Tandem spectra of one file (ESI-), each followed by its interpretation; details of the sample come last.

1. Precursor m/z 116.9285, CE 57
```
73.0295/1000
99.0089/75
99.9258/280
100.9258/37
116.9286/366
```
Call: Formula: undetermined. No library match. The spectrum may be mixed. Retention time: 4.0 min.

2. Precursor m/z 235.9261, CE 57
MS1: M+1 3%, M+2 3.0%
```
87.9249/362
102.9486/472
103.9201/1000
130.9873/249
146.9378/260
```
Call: Reads as inorganic or metal-containing ion. Retention time: 4.0 min.

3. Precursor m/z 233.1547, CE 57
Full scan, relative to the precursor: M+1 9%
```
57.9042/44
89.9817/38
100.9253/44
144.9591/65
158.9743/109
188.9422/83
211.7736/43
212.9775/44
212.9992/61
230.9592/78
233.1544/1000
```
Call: Tentative composition C15H21O2-. This scan alone may not settle the call. Retention time: 3.9 min.

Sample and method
Acquired on: Thermo Q Exactive HF hybrid Orbitrap
Run type: blank
Study: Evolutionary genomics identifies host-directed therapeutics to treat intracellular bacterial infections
